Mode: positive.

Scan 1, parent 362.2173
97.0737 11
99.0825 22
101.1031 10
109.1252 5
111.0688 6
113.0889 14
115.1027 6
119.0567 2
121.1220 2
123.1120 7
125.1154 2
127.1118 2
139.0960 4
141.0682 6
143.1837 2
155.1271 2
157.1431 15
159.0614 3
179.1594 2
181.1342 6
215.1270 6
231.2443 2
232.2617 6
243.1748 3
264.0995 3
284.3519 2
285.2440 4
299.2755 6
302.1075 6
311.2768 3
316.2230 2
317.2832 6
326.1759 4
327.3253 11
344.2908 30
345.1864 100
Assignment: Ion formula C17H32NO7+; adduct and structure open. A better scan would help confirm this. Observed at 124 s.

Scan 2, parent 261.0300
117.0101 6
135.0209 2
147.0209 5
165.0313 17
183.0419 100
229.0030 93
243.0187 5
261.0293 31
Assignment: Reads as metal adduct ion. Observed at 140 s.

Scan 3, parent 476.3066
95.0487 1
97.0647 7 C6H9O+
99.0439 6 C5H7O2+
101.0598 1
111.0806 2
113.0596 5 C6H9O2+
114.0659 1
115.0754 3
123.0805 3
125.0598 1
131.0705 6 C6H11O3+
133.0861 100 C6H13O3+ (*CCOCCOCCO)
157.0861 2
175.0971 2
177.1122 24 C8H17O4+ (*CCOCCOCCOCCO)
221.1387 4 C10H21O5+ (*CCOCCOCCOCCOCCO)
239.1482 2
283.1768 1
459.2820 5 C20H43O11+
Assignment: [M+NH4]+ of C20H42O11, probably decaethylene glycol, OCCOCCOCCOCCOCCOCCOCCOCCOCCOCCO. Likely class: Organooxygen compounds. Observed at 150 s.
Chance of each structure for C20H42O11 [M+NH4]+: decaethylene glycol, OCCOCCOCCOCCOCCOCCOCCOCCOCCOCCO 0.84; none of these 0.16

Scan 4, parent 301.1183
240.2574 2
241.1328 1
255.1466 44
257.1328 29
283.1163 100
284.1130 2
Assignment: Best ion formula, uncertain: C16H17N2O4+. Some main peaks are unassigned, so the spectrum may be mixed. Observed at 143 s.

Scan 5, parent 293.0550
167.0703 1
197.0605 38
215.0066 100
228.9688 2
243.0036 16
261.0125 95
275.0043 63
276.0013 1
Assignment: Reads as inorganic or metal-containing ion. A better scan would help confirm this. Observed at 147 s.

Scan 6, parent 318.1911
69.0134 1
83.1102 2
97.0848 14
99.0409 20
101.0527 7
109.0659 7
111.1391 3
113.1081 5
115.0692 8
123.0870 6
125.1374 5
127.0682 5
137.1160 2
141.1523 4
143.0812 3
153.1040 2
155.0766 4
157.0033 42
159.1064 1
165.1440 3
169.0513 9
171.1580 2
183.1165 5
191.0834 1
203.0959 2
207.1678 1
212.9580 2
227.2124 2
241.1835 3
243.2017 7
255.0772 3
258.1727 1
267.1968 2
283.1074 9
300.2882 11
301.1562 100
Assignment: Ion formula C15H28NO6+; adduct and structure open. A better scan would help confirm this. Some main peaks are unassigned, so the spectrum may be mixed. Observed at 124 s.

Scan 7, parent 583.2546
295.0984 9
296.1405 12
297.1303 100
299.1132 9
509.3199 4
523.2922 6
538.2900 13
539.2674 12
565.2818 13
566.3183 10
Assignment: Ion formula C33H35N4O6+; adduct and structure open. A better scan would help confirm this. Observed at 140 s.

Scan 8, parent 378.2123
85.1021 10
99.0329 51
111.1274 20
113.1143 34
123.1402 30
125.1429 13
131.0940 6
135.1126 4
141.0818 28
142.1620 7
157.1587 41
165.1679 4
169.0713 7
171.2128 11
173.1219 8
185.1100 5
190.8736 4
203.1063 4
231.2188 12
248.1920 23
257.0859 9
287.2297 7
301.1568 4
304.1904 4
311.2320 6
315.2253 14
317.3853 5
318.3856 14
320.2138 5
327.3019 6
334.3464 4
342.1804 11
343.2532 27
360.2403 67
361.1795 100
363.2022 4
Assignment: Best ion formula, uncertain: C17H32NO8+. A better scan would help confirm this. Some main peaks are unassigned, so the spectrum may be mixed. Observed at 101 s.

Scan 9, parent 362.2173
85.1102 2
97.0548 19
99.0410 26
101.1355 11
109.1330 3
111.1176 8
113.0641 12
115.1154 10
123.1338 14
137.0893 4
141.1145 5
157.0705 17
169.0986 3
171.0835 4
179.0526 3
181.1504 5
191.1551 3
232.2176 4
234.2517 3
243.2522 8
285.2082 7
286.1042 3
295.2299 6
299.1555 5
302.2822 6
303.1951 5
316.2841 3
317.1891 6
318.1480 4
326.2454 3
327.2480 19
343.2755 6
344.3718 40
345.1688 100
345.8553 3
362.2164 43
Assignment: Ion formula C17H32NO7+; adduct and structure open. A better scan would help confirm this. Some main peaks are unassigned, so the spectrum may be mixed. Observed at 102 s.

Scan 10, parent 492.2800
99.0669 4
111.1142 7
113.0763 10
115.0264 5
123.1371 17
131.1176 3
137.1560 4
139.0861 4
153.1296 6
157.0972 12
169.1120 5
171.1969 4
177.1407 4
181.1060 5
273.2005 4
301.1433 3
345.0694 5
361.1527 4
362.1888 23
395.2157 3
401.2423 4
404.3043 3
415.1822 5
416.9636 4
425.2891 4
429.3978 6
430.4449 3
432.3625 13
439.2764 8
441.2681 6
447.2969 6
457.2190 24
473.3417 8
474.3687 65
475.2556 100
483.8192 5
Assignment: Ion formula C23H42NO10+; adduct and structure open. A better scan would help confirm this. Observed at 134 s.

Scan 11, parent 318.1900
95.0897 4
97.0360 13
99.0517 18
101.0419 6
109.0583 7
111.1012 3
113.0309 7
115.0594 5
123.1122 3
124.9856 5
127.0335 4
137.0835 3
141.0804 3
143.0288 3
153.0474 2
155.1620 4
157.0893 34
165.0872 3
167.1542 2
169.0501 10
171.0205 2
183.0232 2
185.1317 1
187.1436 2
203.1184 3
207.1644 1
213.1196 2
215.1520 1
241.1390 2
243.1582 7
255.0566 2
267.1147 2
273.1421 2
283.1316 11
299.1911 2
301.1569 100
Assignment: Ion formula C15H28NO6+; adduct and structure open. A better scan would help confirm this. Some main peaks are unassigned, so the spectrum may be mixed. Observed at 103 s.

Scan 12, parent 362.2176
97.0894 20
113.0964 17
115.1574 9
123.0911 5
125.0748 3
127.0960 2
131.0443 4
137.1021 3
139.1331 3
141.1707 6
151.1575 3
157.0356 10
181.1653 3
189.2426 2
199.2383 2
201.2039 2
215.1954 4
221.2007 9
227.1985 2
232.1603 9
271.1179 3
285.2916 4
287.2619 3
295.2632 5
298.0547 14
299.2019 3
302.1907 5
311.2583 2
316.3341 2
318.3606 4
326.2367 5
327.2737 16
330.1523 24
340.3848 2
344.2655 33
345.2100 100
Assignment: Ion formula C17H32NO7+; adduct and structure open. A better scan would help confirm this. Observed at 150 s.

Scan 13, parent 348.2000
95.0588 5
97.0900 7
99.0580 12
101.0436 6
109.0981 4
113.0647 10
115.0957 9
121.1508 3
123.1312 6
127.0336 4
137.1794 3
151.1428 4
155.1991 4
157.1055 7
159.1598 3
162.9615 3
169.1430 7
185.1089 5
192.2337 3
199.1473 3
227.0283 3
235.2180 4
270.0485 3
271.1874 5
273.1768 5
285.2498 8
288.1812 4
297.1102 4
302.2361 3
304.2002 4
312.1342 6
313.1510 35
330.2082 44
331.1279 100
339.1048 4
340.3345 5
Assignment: Best ion formula, uncertain: C16H30NO7+. A better scan would help confirm this. Some main peaks are unassigned, so the spectrum may be mixed. Observed at 121 s.

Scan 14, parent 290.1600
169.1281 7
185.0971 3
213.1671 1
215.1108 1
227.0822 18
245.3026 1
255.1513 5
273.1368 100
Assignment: Best ion formula, uncertain: C13H24NO6+. A better scan would help confirm this. Observed at 100 s.

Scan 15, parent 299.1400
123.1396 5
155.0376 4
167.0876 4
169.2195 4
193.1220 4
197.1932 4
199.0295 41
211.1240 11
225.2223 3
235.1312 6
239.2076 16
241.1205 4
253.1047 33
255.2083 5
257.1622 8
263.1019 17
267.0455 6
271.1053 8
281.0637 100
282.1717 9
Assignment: Best ion formula, uncertain: C17H19N2O3+. A better scan would help confirm this. Observed at 143 s.

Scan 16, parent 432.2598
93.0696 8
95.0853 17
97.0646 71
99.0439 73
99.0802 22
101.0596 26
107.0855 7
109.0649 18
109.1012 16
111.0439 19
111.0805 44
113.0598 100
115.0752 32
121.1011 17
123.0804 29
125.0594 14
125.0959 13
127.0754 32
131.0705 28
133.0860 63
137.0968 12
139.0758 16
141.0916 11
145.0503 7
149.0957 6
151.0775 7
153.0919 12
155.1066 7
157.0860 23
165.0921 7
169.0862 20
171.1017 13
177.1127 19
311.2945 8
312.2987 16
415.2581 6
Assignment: Formula candidates: C21H38NO8+ (score 0.68, explains 96%). Top candidate: [M+NH4]+ of C21H34O8. Under C21H38NO8+: main product ions: 177.1127 C8H17O4+, 171.1017 C9H15O3+, 169.0862 C9H13O3+, 165.0921 C10H13O2+, 157.0860 C8H13O3+, 155.1066 C9H15O2+, 153.0919 C9H13O2+, 149.0957 C10H13O+, 145.0503 C6H9O4+, 141.0916 C8H13O2+, 139.0758 C8H11O2+, 137.0968 C9H13O+, 133.0860 C6H13O3+, 131.0705 C6H11O3+, 127.0754 C7H11O2+, 125.0959 C8H13O+, 125.0594 C7H9O2+, 123.0804 C8H11O+, 121.1011 C9H13+, 115.0752 C6H11O2+, 113.0598 C6H9O2+, 111.0805 C7H11O+, 111.0439 C6H7O2+, 109.1012 C8H13+, 109.0649 C7H9O+, 107.0855 C8H11+, 101.0596 C5H9O2+, 99.0802 C6H11O+, 99.0439 C5H7O2+, 97.0646 C6H9O+, 95.0853 C7H11+, 93.0696 C7H9+. Observed at 110 s.

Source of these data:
Species: Homo sapiens
Instrument: LTQ Velos ETD
Preparation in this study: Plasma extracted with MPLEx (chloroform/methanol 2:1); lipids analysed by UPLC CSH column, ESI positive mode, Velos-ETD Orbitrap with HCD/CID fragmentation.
Method: LC-MS/MS lipidomics, positive mode
Material: blood plasma
Dataset: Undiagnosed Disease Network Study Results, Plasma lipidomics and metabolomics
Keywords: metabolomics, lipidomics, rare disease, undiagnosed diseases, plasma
